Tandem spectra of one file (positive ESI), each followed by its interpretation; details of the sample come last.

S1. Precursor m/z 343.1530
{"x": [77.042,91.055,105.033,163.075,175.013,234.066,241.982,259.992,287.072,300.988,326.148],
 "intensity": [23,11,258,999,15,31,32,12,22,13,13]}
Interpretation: Tentatively Di(propylene glycol) dibenzoate, CC(COCC(C)OC(=O)c1ccccc1)OC(=O)c1ccccc1 (C20H22O5, [M+H]+). Class: Benzene and substituted derivatives. Confidence 0.68. Eluted at 1.0 min.
Candidates for C20H22O5 [M+H]+, with the chance of each: Di(propylene glycol) dibenzoate, CC(COCC(C)OC(=O)c1ccccc1)OC(=O)c1ccccc1 0.68; 2-(2-benzoyloxypropoxy)propyl benzoate, CC(COC(=O)c1ccccc1)OCC(C)OC(=O)c1ccccc1 0.09; 3-(3-benzoyloxypropoxy)propyl benzoate, O=C(OCCCOCCCOC(=O)c1ccccc1)c1ccccc1 0.08; 2-(1-benzoyloxypropan-2-yloxy)propyl benzoate, CC(COC(=O)c1ccccc1)OC(C)COC(=O)c1ccccc1 0.08; something else 0.07
Peak assignments: 105.033: C7H5O+; 163.075: C10H11O2+

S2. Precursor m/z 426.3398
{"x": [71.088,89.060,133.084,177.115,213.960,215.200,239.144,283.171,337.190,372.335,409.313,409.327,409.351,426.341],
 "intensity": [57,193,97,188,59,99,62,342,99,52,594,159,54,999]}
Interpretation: Best ion formula, uncertain: C21H48NO7+. Class: Organooxygen compounds. A better scan would help confirm this. Confidence 0.88. Eluted at 1.0 min.
Peak assignments: 89.060: C4H9O2+; 215.200: C13H27O2+; 409.313: C21H45O7+ (loss of NH3); 426.341: C21H48NO7+ (precursor)

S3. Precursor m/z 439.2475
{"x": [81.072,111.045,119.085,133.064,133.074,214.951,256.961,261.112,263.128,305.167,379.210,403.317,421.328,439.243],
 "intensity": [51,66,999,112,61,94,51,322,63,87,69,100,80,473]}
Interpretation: Low-mass fragments fit 119.085 C9H11+, 111.045 C6H7O2+. Formula: undetermined. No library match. Eluted at 1.0 min.

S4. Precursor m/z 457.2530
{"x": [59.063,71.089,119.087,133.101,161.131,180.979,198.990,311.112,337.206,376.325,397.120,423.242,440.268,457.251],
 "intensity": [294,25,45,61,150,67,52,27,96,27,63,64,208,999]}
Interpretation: Low-mass fragments fit 133.101 C10H13+. Formula: undetermined. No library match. Eluted at 1.0 min.

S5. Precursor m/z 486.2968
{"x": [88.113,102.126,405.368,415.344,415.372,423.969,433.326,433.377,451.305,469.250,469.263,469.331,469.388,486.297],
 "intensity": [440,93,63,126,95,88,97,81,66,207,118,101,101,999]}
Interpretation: Low-mass fragments fit 102.126 C6H16N+, 88.113 C5H14N+. Formula: undetermined. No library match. Eluted at 1.0 min.

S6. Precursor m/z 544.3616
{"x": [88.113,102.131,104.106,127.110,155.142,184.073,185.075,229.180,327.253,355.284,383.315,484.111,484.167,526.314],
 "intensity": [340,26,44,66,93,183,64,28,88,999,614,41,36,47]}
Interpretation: Low-mass fragments fit 88.113 C5H14N+. Ranked ion formulas (unconfirmed): C32H50NO6+, score 0.37. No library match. Eluted at 1.0 min.

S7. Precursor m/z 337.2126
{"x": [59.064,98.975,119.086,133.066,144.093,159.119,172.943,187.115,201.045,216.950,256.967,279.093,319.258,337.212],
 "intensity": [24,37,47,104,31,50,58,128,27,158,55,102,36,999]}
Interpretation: Best ion formula, uncertain: C18H34KO3+. Another ion of the same compound would help confirm this. Eluted at 1.0 min.

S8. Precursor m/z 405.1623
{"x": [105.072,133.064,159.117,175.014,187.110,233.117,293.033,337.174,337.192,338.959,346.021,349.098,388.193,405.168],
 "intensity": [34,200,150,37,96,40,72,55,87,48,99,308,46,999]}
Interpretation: Low-mass fragments fit 159.117 C12H15+. Formula: undetermined. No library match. Eluted at 1.0 min.

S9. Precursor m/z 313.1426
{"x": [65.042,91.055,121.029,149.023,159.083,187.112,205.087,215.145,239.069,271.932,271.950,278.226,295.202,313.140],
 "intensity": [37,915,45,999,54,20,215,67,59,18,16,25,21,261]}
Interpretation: Likely Benzyl butyl phthalate, CCCCOC(=O)c1ccccc1C(=O)OCc1ccccc1 or a close isomer (C19H20O4, [M+H]+). Class: Benzene and substituted derivatives. Confidence 0.81. Eluted at 1.1 min.
Candidates for C19H20O4 [M+H]+, with the chance of each: Benzyl butyl phthalate, CCCCOC(=O)c1ccccc1C(=O)OCc1ccccc1 0.45; something else 0.55
Peak assignments: 91.055: C7H7+; 121.029: C7H5O2+; 149.023: C8H5O3+; 205.087: C12H13O3+; 239.069: C15H11O3+ (loss of C4H10O); 313.140: C19H21O4+ (precursor)

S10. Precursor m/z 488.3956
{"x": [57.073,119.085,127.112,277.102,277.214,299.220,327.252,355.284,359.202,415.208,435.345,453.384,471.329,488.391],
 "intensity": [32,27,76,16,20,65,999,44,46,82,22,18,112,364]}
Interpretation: Best ion formula, uncertain: C27H54NO6+. Eluted at 1.1 min.
Peak assignments: 127.112: C8H15O+; 299.220: C17H31O4+; 327.252: C19H35O4+; 355.284: C21H39O4+; 488.391: C27H54NO6+ (precursor)

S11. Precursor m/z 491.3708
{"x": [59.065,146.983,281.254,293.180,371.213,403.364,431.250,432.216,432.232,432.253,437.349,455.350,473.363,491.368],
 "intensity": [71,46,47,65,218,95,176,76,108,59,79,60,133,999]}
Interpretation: Best ion formula, uncertain: C30H51O5+. Eluted at 1.1 min.

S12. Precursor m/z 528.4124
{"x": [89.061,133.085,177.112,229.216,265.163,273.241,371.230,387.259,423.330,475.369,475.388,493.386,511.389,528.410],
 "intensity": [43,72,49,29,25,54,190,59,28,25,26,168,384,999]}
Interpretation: Best ion formula, uncertain: C26H58NO9+. Eluted at 1.1 min.

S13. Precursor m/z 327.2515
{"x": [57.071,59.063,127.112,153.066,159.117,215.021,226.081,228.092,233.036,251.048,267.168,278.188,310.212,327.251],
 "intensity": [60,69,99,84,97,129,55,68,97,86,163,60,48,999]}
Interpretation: The ion is C19H35O4+. Possibly formed in the source. Eluted at 1.1 min.

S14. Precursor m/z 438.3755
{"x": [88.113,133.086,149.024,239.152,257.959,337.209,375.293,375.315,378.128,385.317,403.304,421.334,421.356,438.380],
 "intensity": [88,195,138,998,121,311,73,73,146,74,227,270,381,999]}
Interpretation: Best ion formula, uncertain: C23H52NO6+. A better scan would help confirm this. Eluted at 1.2 min.

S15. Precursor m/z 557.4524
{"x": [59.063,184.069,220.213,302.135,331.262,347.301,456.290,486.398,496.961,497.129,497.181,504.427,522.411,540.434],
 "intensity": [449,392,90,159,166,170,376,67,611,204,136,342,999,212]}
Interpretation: The ion is C31H61N2O6+. Another ion of the same compound would help confirm this. Eluted at 1.2 min.

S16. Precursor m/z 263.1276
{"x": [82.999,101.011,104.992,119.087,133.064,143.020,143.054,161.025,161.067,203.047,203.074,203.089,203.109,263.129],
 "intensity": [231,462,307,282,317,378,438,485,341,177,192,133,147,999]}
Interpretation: Best ion formula, uncertain: C15H19O4+. This spectrum alone may not be enough to confirm it. Much of the strong signal is not assigned to this ion. Eluted at 1.2 min.

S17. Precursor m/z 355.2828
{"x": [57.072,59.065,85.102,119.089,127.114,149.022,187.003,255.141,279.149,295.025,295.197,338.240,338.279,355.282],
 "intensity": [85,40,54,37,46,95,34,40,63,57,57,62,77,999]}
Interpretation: Best ion formula, uncertain: C21H39O4+. This spectrum alone may not be enough to confirm it. Eluted at 1.2 min.

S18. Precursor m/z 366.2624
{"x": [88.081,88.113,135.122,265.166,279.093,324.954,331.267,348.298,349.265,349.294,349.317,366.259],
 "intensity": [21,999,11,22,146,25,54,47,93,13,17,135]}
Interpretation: Low-mass fragments fit 88.113 C5H14N+. Ranked ion formulas (unconfirmed): C21H36NO4+, score 0.26. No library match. Eluted at 1.2 min.

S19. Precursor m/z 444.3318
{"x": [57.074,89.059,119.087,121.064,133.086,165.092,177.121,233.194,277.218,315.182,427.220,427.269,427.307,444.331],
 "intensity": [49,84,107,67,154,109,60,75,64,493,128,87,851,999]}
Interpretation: [M+NH4]+ of C24H42O6, probably CC(C)(C)CC(C)(C)c1ccc(OCCOCCOCCOCCOCCO)cc1. Class: Benzene and substituted derivatives. Confidence 0.74. Eluted at 1.2 min.
Candidates for C24H42O6 [M+NH4]+, with the chance of each: CC(C)(C)CC(C)(C)c1ccc(OCCOCCOCCOCCOCCO)cc1 0.74; something else 0.26
Peak assignments: 121.064: C8H9O+; 165.092: C10H13O2+; 315.182: C16H27O6+ (piece *c1ccc(OCCOCCOCCOCCOCCO)cc1); 427.307: C24H43O6+ (loss of NH3); 444.331: C24H46NO6+ (precursor)

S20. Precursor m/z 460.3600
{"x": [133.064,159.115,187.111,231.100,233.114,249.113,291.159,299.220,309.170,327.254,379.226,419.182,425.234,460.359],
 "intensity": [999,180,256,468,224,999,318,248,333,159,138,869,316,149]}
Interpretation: Best ion formula, uncertain: C25H50NO6+. A better scan would help confirm this. Eluted at 1.2 min.

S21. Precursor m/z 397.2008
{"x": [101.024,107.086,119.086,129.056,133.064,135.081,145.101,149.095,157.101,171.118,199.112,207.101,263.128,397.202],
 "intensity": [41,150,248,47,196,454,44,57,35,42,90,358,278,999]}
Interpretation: Best ion formula, uncertain: C24H29O5+. Confidence 0.58. Eluted at 1.2 min.
Candidates for C24H30O6 [M+H-H2O]+, with the chance of each: Dimethyldibenzylidene sorbitol, Cc1ccc(C2OC3COC(c4ccc(C)c(C)c4)OC3C(C(O)CO)O2)cc1C 0.10; Cc1cc(C)cc(C2OC3COC(c4cc(C)cc(C)c4)OC3C(C(O)CO)O2)c1 0.03; something else 0.87
Peak assignments: 101.024: C4H5O3+; 107.086: C8H11+; 119.086: C9H11+; 133.064: C9H9O+; 135.081: C9H11O+; 145.101: C11H13+; 149.095: C10H13O+; 157.101: C12H13+; 171.118: C13H15+; 199.112: C14H15O+; 207.101: C12H15O3+; 263.128: C15H19O4+; 397.202: C24H29O5+ (precursor)

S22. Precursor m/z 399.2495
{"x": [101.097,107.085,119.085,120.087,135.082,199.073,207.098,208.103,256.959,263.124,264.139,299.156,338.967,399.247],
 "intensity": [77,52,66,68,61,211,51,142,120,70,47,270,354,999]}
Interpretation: Best ion formula, uncertain: C18H40O7P+. Eluted at 1.2 min.

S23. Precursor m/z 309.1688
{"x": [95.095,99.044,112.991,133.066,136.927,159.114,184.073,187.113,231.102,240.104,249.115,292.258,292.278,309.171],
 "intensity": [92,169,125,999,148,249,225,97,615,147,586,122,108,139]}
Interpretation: Best ion formula, uncertain: C17H25O5+. A better scan would help confirm this. Confidence 0.73. Eluted at 1.3 min.
Peak assignments: 99.044: C5H7O2+; 133.066: C9H9O+; 231.102: C14H15O3+ (loss of C3H10O2); 309.171: C17H25O5+ (precursor)

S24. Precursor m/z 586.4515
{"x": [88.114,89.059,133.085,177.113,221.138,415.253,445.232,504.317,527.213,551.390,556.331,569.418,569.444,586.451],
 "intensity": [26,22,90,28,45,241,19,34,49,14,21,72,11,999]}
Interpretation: Best ion formula, uncertain: C29H64NO10+. This spectrum alone may not be enough to confirm it. Confidence 0.55. Eluted at 1.3 min.
Candidates for C29H60O10 [M+NH4]+, with the chance of each: CCOC(C)COC(C)COC(C)COC(C)COC(C)COC(C)COC(C)COC(C)COC(C)CO 0.15; CCOCC(C)OCC(C)OCC(C)OCC(C)OCC(C)OCC(C)OCC(C)OCC(C)OCC(C)O 0.09; something else 0.76
Peak assignments: 89.059: C4H9O2+; 133.085: C6H13O3+; 177.113: C8H17O4+; 221.138: C10H21O5+; 415.253: C18H39O10+; 586.451: C29H64NO10+ (precursor)

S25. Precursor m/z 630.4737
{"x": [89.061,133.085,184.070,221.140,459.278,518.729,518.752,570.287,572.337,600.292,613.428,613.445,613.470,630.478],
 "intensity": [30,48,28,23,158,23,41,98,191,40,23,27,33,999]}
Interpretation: Best ion formula, uncertain: C31H68NO11+. A better scan would help confirm this. Eluted at 1.3 min.

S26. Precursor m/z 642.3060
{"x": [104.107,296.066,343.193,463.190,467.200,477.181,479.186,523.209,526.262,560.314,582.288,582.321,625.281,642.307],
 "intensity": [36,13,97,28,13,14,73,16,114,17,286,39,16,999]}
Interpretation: Best ion formula, uncertain: C38H44NO8+. Another ion of the same compound would help confirm this. Confidence 0.58. Eluted at 1.3 min.
Peak assignments: 104.107: C5H14NO+; 463.190: C31H27O4+; 479.186: C31H27O5+; 523.209: C33H31O6+; 526.262: C33H36NO5+; 582.288: C36H40NO6+ (loss of C2H4O2); 625.281: C38H41O8+ (loss of NH3); 642.307: C38H44NO8+ (precursor)

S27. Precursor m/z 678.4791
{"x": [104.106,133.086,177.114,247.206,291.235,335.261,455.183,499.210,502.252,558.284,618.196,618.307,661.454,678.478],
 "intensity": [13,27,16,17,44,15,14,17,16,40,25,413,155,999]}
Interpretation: The ion is C35H68NO11+. Eluted at 1.3 min.

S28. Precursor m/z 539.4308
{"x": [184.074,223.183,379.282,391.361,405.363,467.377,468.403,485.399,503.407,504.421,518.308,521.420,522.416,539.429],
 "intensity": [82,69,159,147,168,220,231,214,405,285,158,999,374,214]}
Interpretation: Best ion formula, uncertain: C32H59O6+. A better scan would help confirm this. Confidence 0.75. Eluted at 1.6 min.
Peak assignments: 379.282: C23H39O4+; 485.399: C32H53O3+ (loss of 3 H2O); 503.407: C32H55O4+ (loss of 2 H2O); 521.420: C32H57O5+ (loss of H2O); 539.429: C32H59O6+ (precursor)

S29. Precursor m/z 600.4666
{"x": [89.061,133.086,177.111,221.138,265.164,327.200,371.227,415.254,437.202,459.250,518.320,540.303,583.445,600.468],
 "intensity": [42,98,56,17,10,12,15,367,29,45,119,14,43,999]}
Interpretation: [M+NH4]+ of C30H62O10; a weak lead is Polidocanol, CCCCCCCCCCCCOCCOCCOCCOCCOCCOCCOCCOCCOCCO or something close to it. Class: Organooxygen compounds. Confidence 0.66. Eluted at 1.6 min.
Candidates for C30H62O10 [M+NH4]+, with the chance of each: Polidocanol, CCCCCCCCCCCCOCCOCCOCCOCCOCCOCCOCCOCCOCCO 0.66; CCCCCCCCCCC(C)OCCOCCOCCOCCOCCOCCOCCOCCOCCO (in silico) 0.03; something else 0.31
Peak assignments: 89.061: C4H9O2+; 133.086: C6H13O3+; 177.111: C8H17O4+; 221.138: C10H21O5+; 371.227: C16H35O9+; 415.254: C18H39O10+; 583.445: C30H63O10+ (loss of NH3); 600.468: C30H66NO10+ (precursor)

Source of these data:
Run type: pooled QC
Method: positive mode
Title: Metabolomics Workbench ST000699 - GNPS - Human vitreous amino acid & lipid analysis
